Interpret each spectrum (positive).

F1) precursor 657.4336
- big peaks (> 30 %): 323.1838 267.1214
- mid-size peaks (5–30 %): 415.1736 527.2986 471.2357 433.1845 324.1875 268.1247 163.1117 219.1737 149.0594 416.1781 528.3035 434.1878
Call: Assigned ions: 527.2986 C31H43O7+, 471.2357 C27H35O7+, 433.1845 C23H29O8+, 415.1736 C23H27O7+, 323.1838 C18H27O5+, 267.1214 C14H19O5+. [M+H]+ of C39H60O8; best candidate, uncertain: CC(C)(C)c1cc(CCC(=O)OCC(CO)(CO)COC(=O)CCc2cc(C(C)(C)C)c(O)c(C(C)(C)C)c2)cc(C(C)(C)C)c1O. Likely class: Benzene and substituted derivatives. tR 8.5 min.
Ranked candidates for C39H60O8 [M+H]+: CC(C)(C)c1cc(CCC(=O)OCC(CO)(CO)COC(=O)CCc2cc(C(C)(C)C)c(O)c(C(C)(C)C)c2)cc(C(C)(C)C)c1O (65%); CC(C)(C)c1cc(CCC(=O)OCC(C)(COC(=O)CCc2cc(C(C)(C)C)c(O)c(C(C)(C)C)c2)C(O)O)cc(C(C)(C)C)c1O (7%); something else (28%)

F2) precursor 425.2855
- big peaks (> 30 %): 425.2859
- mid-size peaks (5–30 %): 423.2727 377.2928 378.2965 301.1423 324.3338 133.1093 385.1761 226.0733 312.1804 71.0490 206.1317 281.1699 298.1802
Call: Ion formula probably C22H42NaO6+. Another ion of the same compound would help confirm this. tR 8.6 min.

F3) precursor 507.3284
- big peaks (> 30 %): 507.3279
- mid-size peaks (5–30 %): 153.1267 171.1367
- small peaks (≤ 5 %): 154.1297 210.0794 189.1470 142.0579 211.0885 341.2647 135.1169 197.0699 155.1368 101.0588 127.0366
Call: Small ions: 135.1169 C10H15+. No formula scored well. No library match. tR 7.4 min.

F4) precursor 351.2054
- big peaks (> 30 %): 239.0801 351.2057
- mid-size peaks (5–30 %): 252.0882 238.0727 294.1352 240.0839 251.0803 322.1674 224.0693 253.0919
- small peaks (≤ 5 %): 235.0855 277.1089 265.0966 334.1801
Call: Main product ions: 265.0966 C16H13N2O2+, 251.0803 C15H11N2O2+, 239.0801 C14H11N2O2+, 235.0855 C15H11N2O+, 224.0693 C14H10NO2+. Likely 1,4-Bis(butylamino)anthracene-9,10-dione, CCCCNc1ccc(NCCCC)c2c1C(=O)c1ccccc1C2=O or a close isomer (C22H26N2O2, [M+H]+). Likely class: Anthracenes. tR 8.4 min.
Ranked candidates for C22H26N2O2 [M+H]+: 1,4-Bis(butylamino)anthracene-9,10-dione, CCCCNc1ccc(NCCCC)c2c1C(=O)c1ccccc1C2=O (18%); 1-amino-4-(octylamino)anthracene-9,10-dione, CCCCCCCCNc1ccc(N)c2c1C(=O)c1ccccc1C2=O (16%); something else (66%)

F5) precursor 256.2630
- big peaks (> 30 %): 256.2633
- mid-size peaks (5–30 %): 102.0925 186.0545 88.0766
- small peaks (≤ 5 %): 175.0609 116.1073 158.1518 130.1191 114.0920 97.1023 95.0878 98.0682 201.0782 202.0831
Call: Assigned ions: 116.1073 C6H14NO+, 114.0920 C6H12NO+, 88.0766 C4H10NO+. Ion formula probably C16H34NO+. tR 8.3 min.

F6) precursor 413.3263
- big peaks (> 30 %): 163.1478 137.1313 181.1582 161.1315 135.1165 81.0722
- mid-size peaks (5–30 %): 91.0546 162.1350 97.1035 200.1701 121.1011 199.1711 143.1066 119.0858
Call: Small ions: 163.1478 C12H19+, 135.1165 C10H15+, 121.1011 C9H13+, 119.0858 C9H11+, 91.0546 C7H7+. Formula candidates: C24H45O5+ (score 0.23, explains 67%). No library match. tR 7.9 min.

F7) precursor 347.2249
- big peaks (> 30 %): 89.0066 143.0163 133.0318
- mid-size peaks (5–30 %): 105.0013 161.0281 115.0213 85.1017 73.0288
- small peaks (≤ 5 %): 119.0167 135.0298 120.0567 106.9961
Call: Assigned ions: 143.0163 C6H7O2S+, 133.0318 C5H9O2S+, 115.0213 C5H7OS+, 105.0013 C3H5O2S+. Ion formula probably C18H35O4S+. tR 8.3 min.

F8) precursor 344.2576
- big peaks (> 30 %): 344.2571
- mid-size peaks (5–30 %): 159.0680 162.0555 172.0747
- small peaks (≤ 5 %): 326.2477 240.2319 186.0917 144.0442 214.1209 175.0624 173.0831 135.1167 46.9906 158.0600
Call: Neutral losses: H2O to 326.2477. Ion formula probably C22H34NO2+. This scan alone may not settle the call. tR 8.0 min.

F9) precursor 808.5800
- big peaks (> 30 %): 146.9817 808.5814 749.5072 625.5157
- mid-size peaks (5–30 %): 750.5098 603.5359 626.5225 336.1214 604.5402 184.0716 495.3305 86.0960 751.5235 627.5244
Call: Neutral losses: C3H9N to 749.5072. Peaks explained: 751.5235 C41H77NaO8P+, 749.5072 C41H75NaO8P+, 146.9817 C2H5NaO4P+, 86.0960 C5H12N+. Ion formula C44H84NNaO8P+; adduct and structure open. tR 8.7 min.

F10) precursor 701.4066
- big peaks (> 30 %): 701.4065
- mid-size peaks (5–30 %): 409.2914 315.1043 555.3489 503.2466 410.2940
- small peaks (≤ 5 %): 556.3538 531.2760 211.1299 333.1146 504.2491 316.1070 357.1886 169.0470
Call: Neutral losses: C6H10O4 to 555.3489. Fragment formulas: 211.1299 C10H20NaO3+, 169.0470 C6H10NaO4+. Tentatively CCCCCCCCCC(CC(=O)O)OC(=O)CC(CCCCCCC)OC1OC(C)C(O)C(O)C1OC1OC(C)C(O)C(O)C1O or a related isomer (C34H62O13, [M+Na]+). tR 7.5 min.
Ranked candidates for C34H62O13 [M+Na]+: CCCCCCCCCC(CC(=O)O)OC(=O)CC(CCCCCCC)OC1OC(C)C(O)C(O)C1OC1OC(C)C(O)C(O)C1O (38%); something else (62%)

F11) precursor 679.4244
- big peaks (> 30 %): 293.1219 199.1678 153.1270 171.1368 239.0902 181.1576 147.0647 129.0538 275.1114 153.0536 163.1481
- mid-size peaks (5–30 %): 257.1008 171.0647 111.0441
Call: Assigned ions: 293.1219 C12H21O8+, 239.0902 C12H15O5+, 199.1678 C12H23O2+, 181.1576 C12H21O+, 171.1368 C10H19O2+, 153.1270 C10H17O+. Tentatively CCCCCCCCCC(CC(=O)OC(CCCCCCC)CC(=O)O)OC1OC(C)C(O)C(O)C1OC1OC(C)C(O)C(O)C1O or a related isomer (C34H62O13, [M+H]+). tR 7.5 min.
Ranked candidates for C34H62O13 [M+H]+: CCCCCCCCCC(CC(=O)OC(CCCCCCC)CC(=O)O)OC1OC(C)C(O)C(O)C1OC1OC(C)C(O)C(O)C1O (18%); CCCCCCCCCC(CC(=O)O)OC(=O)CC(CCCCCCC)OC1OC(C)C(O)C(O)C1OC1OC(C)C(O)C(O)C1O (14%); something else (68%)

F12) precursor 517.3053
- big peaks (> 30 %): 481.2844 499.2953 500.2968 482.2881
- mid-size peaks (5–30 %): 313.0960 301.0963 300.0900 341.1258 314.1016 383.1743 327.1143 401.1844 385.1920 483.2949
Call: Neutral losses: H2O to 499.2953, 2 H2O to 481.2844. No formula scored well. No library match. tR 7.6 min.

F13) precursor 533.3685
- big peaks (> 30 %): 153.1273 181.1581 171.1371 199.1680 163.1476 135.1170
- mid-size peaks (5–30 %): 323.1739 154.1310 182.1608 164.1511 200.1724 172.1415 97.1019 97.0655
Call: Fragments: 181.1581 C12H21O+, 171.1371 C10H19O2+, 153.1273 C10H17O+. Tentatively CCCCCCCCCC(CC(=O)OC(CCCCCCC)CC(=O)O)OC1OC(C)C(O)C(O)C1O or a related isomer (C28H52O9, [M+H]+). tR 8.1 min.
Ranked candidates for C28H52O9 [M+H]+: CCCCCCCCCC(CC(=O)OC(CCCCCCC)CC(=O)O)OC1OC(C)C(O)C(O)C1O (26%); CCCCCCCCCC(CC(=O)O)OC(=O)CC(CCCCCCC)OC1OC(C)C(O)C(O)C1O (18%); something else (56%)

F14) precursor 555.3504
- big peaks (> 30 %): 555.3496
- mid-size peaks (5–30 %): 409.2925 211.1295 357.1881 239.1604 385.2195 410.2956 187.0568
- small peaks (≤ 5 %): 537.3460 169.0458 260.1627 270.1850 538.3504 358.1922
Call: Neutral losses: C6H10O4 to 409.2925. Tentatively CCCCCCCCCC(CC(=O)O)OC(=O)CC(CCCCCCC)OC1OC(C)C(O)C(O)C1O or a related isomer (C28H52O9, [M+Na]+). tR 8.0 min.
Ranked candidates for C28H52O9 [M+Na]+: CCCCCCCCCC(CC(=O)O)OC(=O)CC(CCCCCCC)OC1OC(C)C(O)C(O)C1O (40%); CCCCCCCCCC(CC(=O)OC(CCCCCCC)CC(=O)O)OC1OC(C)C(O)C(O)C1O (15%); something else (45%)

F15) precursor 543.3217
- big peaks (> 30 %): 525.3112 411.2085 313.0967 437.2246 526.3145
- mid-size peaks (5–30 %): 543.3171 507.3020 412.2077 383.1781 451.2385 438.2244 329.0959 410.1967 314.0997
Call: Neutral losses: H2O to 525.3112, 2 H2O to 507.3020. No formula scored well. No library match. tR 7.9 min.

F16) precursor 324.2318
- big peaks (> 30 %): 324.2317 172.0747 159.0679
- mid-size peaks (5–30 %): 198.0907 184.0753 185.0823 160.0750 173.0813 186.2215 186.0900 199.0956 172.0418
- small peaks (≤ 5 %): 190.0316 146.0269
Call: Fragment formulas: 198.0907 C13H12NO+, 186.0900 C12H12NO+, 184.0753 C12H10NO+, 172.0747 C11H10NO+, 160.0750 C10H10NO+. Ion formula probably C22H30NO+. tR 7.4 min.

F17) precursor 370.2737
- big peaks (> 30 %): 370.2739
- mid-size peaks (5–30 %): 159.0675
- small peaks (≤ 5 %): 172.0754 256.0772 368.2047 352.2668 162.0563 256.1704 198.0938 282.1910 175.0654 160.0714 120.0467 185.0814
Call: Ion formula probably C24H36NO2+. This scan alone may not settle the call. tR 8.2 min.

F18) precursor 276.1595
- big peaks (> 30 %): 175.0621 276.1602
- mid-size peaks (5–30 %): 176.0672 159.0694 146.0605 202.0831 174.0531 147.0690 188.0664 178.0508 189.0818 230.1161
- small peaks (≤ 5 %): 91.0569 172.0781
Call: Ion C16H22NO3+, likely [M+H]+ of C16H21NO3; structure open. tR 7.5 min.

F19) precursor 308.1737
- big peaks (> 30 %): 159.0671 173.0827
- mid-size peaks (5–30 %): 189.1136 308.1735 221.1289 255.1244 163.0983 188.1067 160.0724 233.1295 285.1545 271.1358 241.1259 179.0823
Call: Ion C19H22N3O+, likely [M+H]+ of C19H21N3O; structure open. This scan alone may not settle the call. tR 7.6 min.

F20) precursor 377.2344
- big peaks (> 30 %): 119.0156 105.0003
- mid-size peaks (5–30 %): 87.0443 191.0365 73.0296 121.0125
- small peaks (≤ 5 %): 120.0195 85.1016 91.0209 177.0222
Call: Main product ions: 191.0365 C7H11O4S+, 119.0156 C4H7O2S+, 105.0003 C3H5O2S+, 87.0443 C4H7O2+. Ion C19H37O5S+, likely [M+H]+ of C19H36O5S; structure open. tR 7.6 min.

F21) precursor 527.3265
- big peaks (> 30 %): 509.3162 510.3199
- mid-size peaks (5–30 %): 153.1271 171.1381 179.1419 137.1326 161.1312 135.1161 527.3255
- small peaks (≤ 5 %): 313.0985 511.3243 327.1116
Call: Neutral losses: H2O to 509.3162. Small ions: 137.1326 C10H17+, 135.1161 C10H15+. Formula candidates: C34H43N2O3+ (score 0.35, explains 90%). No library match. tR 7.7 min.

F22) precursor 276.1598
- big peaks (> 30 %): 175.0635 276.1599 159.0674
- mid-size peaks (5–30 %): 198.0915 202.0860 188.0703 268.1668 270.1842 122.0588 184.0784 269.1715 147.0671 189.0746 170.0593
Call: Ion formula probably C16H22NO3+. This scan alone may not settle the call. tR 7.9 min.

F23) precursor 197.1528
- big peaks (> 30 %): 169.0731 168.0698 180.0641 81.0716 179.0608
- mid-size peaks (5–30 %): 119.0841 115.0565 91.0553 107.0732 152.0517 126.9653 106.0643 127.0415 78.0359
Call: Ion formula probably C12H21O2+. This spectrum alone may not be enough to confirm it. Some main peaks are unassigned, so the spectrum may be mixed. tR 7.7 min.

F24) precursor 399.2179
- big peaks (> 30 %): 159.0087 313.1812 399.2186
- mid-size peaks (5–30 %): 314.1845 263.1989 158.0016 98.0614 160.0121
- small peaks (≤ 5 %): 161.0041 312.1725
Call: Ion formula probably C19H36NaO5S+. tR 7.7 min.

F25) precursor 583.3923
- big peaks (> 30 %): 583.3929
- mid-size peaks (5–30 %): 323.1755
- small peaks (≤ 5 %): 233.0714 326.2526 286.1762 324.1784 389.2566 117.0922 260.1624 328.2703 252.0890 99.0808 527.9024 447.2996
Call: Small ions: 99.0808 C6H11O+. No formula scored well. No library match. tR 8.1 min.

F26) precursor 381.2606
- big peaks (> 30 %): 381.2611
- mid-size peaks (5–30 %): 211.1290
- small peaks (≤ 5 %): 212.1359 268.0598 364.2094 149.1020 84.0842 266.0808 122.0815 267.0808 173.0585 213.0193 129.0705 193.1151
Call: Ion formula probably C20H38NaO5+. This scan alone may not settle the call. tR 7.8 min.

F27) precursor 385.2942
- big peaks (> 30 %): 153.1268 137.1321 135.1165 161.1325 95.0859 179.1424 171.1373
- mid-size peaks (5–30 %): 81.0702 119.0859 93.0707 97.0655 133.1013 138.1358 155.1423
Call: Assigned ions: 161.1325 C12H17+, 153.1268 C10H17O+, 137.1321 C10H17+, 135.1165 C10H15+. Ion formula probably C22H41O5+. tR 7.7 min.

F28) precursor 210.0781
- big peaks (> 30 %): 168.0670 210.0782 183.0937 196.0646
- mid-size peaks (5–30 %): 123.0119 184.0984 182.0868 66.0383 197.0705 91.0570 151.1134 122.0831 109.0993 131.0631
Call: Neutral losses: C2H2O to 168.0670. Ion formula C7H16NO4S+; adduct and structure open. This scan alone may not settle the call. Some main peaks are unassigned, so the spectrum may be mixed. tR 8.0 min.

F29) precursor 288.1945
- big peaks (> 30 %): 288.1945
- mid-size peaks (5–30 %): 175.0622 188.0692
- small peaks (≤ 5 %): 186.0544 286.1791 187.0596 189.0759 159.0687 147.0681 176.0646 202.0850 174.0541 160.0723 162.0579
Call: Ion formula C18H26NO2+; adduct and structure open. Likely class: Quinolines and derivatives. This scan alone may not settle the call. tR 7.3 min.

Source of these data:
Sample origin: Pseudomonas aeruginosa
Mass spectrometer: impact
Preparation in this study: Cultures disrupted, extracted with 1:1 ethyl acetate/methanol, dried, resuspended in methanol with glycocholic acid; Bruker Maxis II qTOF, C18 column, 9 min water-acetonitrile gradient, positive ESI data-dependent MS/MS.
This injection: medium: SCFM3 artificial sputum medium; time: 72 h; setting: static 24-well plate, 37 C; porcine gastric mucin % w/v: 0.5; strain: PAO1
Dataset: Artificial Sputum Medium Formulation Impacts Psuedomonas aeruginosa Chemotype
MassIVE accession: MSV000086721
